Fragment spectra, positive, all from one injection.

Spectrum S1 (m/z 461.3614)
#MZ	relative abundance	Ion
57.0708	0.939	C4H9+
71.0863	0.848	C5H11+
85.1018	0.977	C6H13+
99.1171	0.101	C7H15+
141.1637	0.037
149.0232	1.000	C8H5O3+
155.1425	0.032
167.0340	0.044	C8H7O4+
Assignment: [M+H]+ of C29H48O4; a weak lead is CC(C)CCCCCCCCOC(=O)c1ccccc1C(=O)OCCCCCCCC(C)C or something close to it. RT = 2808 s.
Chance of each structure for C29H48O4 [M+H]+: CC(C)CCCCCCCCOC(=O)c1ccccc1C(=O)OCCCCCCCC(C)C 0.16; 1-O-decyl 2-O-undecyl benzene-1,2-dicarboxylate, CCCCCCCCCCCOC(=O)c1ccccc1C(=O)OCCCCCCCCCC 0.08; CC(C)CCCCCCCCCCOC(=O)c1ccccc1C(=O)OCCCCCC(C)C 0.05; 1-O-decyl 2-O-(9-methyldecyl) benzene-1,2-dicarboxylate, CCCCCCCCCCOC(=O)c1ccccc1C(=O)OCCCCCCCCC(C)C 0.04; 2-O-(8-methylnonyl) 1-O-undecyl benzene-1,2-dicarboxylate, CCCCCCCCCCCOC(=O)c1ccccc1C(=O)OCCCCCCCC(C)C 0.03; something else 0.64

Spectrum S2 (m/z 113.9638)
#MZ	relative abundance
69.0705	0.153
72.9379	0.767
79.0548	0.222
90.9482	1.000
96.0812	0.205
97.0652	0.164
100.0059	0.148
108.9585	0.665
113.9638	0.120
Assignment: Likely iron adduct ion: FeC2H4NO+. RT = 2809 s

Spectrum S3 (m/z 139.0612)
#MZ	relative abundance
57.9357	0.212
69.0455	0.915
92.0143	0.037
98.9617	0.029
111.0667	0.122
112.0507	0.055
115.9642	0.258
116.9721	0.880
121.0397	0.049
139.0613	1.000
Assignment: Mass differences fit CO to 111.0667. Low-mass fragments fit 112.0507 C4H6N3O+, 111.0667 C4H7N4+. Formula: undetermined. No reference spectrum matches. RT = 2810 s

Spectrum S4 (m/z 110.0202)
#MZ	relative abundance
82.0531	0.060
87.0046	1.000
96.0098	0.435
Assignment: Likely magnesium adduct ion: MgC2H4N3O+. RT = 2815 s

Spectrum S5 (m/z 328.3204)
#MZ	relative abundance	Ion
57.0707	0.064	C4H9+
58.0660	0.221	C3H8N+
71.0863	0.046	C5H11+
85.1017	0.031	C6H13+
104.0709	0.262	C4H10NO2+
120.8925	0.023
154.1331	0.024
246.0130	0.032
328.3206	1.000	precursor
Assignment: [M+H]+ of C20H41NO2; probably carboxymethyl-hexadecyl-dimethylazanium, CCCCCCCCCCCCCCCC[N+](C)(C)CC(=O)[O-] or a near isomer. RT = 2816 s.
Chance of each structure for C20H41NO2 [M+H]+: carboxymethyl-hexadecyl-dimethylazanium, CCCCCCCCCCCCCCCC[N+](C)(C)CC(=O)[O-] 0.81; something else 0.19

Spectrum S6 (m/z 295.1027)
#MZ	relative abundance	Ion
57.0707	0.135	C4H9+
71.0863	0.203	C5H11+
78.9676	0.237	CH3S2+
108.9780	0.216	C2H5OS2+
136.9724	1.000	C3H5O2S2+
182.9779	0.446	C4H7O4S2+
Assignment: Ion C12H23O4S2+, likely [M+H]+ of C12H22O4S2; structure open. RT = 2821 s

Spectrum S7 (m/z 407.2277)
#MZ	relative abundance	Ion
57.0708	0.178	C4H9+
71.0863	0.188	C5H11+
78.9677	0.146	CH3S2+
106.9622	0.057	C2H3OS2+
108.9779	0.145	C2H5OS2+
136.9724	1.000	C3H5O2S2+
164.9667	0.033
182.9778	0.689	C4H7O4S2+
Assignment: Ion C20H39O4S2+, likely [M+H]+ of C20H38O4S2; structure open. RT = 2822 s.
Chance of each structure for C20H38O4S2 [M+H]+: CCCCC(CC)COC(=O)CSSCC(=O)OCC(CC)CCCC 0.40; CC(C)CCCCCOC(=O)CSSCC(=O)OCCCCCC(C)C 0.06; octyl 2-[(2-octoxy-2-oxoethyl)disulfanyl]acetate, CCCCCCCCOC(=O)CSSCC(=O)OCCCCCCCC 0.04; something else 0.50

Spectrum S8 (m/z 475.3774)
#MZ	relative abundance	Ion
57.0708	1.000	C4H9+
71.0863	0.933	C5H11+
85.1018	0.853	C6H13+
92.0112	0.036
92.9364	0.030
99.1172	0.094	C7H15+
123.0020	0.034
149.0232	0.846	C8H5O3+
Assignment: Ion C30H51O4+, likely [M+H]+ of C30H50O4; structure open. RT = 2822 s.
Chance of each structure for C30H50O4 [M+H]+: bis(9-methyldecyl) benzene-1,2-dicarboxylate, CC(C)CCCCCCCCOC(=O)c1ccccc1C(=O)OCCCCCCCCC(C)C 0.15; Diundecyl phthalate, CCCCCCCCCCCOC(=O)c1ccccc1C(=O)OCCCCCCCCCCC 0.07; bis(3,7,7-trimethyloctyl) benzene-1,2-dicarboxylate, CC(CCCC(C)(C)C)CCOC(=O)c1ccccc1C(=O)OCCC(C)CCCC(C)(C)C 0.05; something else 0.73

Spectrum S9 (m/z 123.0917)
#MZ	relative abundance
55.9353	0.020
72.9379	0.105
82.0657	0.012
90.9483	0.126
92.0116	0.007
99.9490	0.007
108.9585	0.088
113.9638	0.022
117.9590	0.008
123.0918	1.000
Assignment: Tentative composition C7H11N2+. The call may need more than this one scan. RT = 2824 s

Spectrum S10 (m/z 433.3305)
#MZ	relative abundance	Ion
57.0708	0.639	C4H9+
71.0863	1.000	C5H11+
85.1018	0.713	C6H13+
92.0095	0.032
121.0289	0.031
149.0232	0.973	C8H5O3+
167.0338	0.030
Assignment: Ion C27H45O4+, likely [M+H]+ of C27H44O4; structure open. RT = 2825 s.
Chance of each structure for C27H44O4 [M+H]+: CC(C)CCCCCCCOC(=O)c1ccccc1C(=O)OCCCCCCC(C)C 0.14; 2-O-decyl 1-O-nonyl benzene-1,2-dicarboxylate, CCCCCCCCCCOC(=O)c1ccccc1C(=O)OCCCCCCCCC 0.09; something else 0.77

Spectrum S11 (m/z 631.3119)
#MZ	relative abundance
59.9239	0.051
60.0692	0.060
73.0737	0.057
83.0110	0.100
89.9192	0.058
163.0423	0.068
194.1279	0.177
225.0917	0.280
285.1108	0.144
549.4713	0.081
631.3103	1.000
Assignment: Formula candidates: C29H52NaO11S+ (score 0.28, explains 61%). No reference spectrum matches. RT = 2825 s

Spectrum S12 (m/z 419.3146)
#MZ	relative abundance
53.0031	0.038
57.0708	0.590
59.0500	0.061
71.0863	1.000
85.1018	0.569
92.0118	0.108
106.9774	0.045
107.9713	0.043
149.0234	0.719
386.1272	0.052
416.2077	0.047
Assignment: Low-mass fragments fit 149.0234 C8H5O3+, 85.1018 C6H13+. Commonly read as 149.0234 (phthalate), though other structures fit. Formula: undetermined. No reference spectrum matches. RT = 2825 s

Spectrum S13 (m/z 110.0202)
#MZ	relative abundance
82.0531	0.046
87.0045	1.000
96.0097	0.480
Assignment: Likely magnesium adduct ion: MgC2H4N3O+. RT = 2826 s

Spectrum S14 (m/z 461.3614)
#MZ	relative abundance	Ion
57.0708	0.924	C4H9+
71.0863	0.936	C5H11+
85.1018	0.973	C6H13+
92.0112	0.054
99.1171	0.076	C7H15+
141.1638	0.058	C10H21+
149.0233	1.000	C8H5O3+
155.1431	0.032
167.0339	0.049	C8H7O4+
307.1899	0.033
Assignment: [M+H]+ of C29H48O4; a weak lead is CC(C)CCCCCCCCOC(=O)c1ccccc1C(=O)OCCCCCCCC(C)C or something close to it. RT = 2830 s.
Chance of each structure for C29H48O4 [M+H]+: CC(C)CCCCCCCCOC(=O)c1ccccc1C(=O)OCCCCCCCC(C)C 0.16; 1-O-decyl 2-O-undecyl benzene-1,2-dicarboxylate, CCCCCCCCCCCOC(=O)c1ccccc1C(=O)OCCCCCCCCCC 0.08; CC(C)CCCCCCCCCCOC(=O)c1ccccc1C(=O)OCCCCCC(C)C 0.05; 1-O-decyl 2-O-(9-methyldecyl) benzene-1,2-dicarboxylate, CCCCCCCCCCOC(=O)c1ccccc1C(=O)OCCCCCCCCC(C)C 0.04; 2-O-(8-methylnonyl) 1-O-undecyl benzene-1,2-dicarboxylate, CCCCCCCCCCCOC(=O)c1ccccc1C(=O)OCCCCCCCC(C)C 0.03; something else 0.64

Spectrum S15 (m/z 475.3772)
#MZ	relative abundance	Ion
57.0708	1.000	C4H9+
71.0863	0.812	C5H11+
85.1018	0.757	C6H13+
99.1171	0.102	C7H15+
149.0232	0.820	C8H5O3+
200.1141	0.031
234.9439	0.034
Assignment: Ion C30H51O4+, likely [M+H]+ of C30H50O4; structure open. Class: Benzene and substituted derivatives. RT = 2833 s.
Chance of each structure for C30H50O4 [M+H]+: bis(9-methyldecyl) benzene-1,2-dicarboxylate, CC(C)CCCCCCCCOC(=O)c1ccccc1C(=O)OCCCCCCCCC(C)C 0.15; Diundecyl phthalate, CCCCCCCCCCCOC(=O)c1ccccc1C(=O)OCCCCCCCCCCC 0.07; bis(3,7,7-trimethyloctyl) benzene-1,2-dicarboxylate, CC(CCCC(C)(C)C)CCOC(=O)c1ccccc1C(=O)OCCC(C)CCCC(C)(C)C 0.05; something else 0.73

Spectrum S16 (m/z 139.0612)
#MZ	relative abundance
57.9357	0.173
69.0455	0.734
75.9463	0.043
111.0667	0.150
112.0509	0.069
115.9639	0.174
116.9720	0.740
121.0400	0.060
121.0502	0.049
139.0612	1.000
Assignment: Mass differences fit CO to 111.0667. Low-mass fragments fit 121.0502 C4H9O4+, 112.0509 C4H6N3O+, 111.0667 C4H7N4+. Formula: undetermined. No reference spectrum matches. RT = 2835 s

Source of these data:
MS platform: Q Exactive
Material: sewage sludge
Method: iterative inclusion list acquisition
Dataset: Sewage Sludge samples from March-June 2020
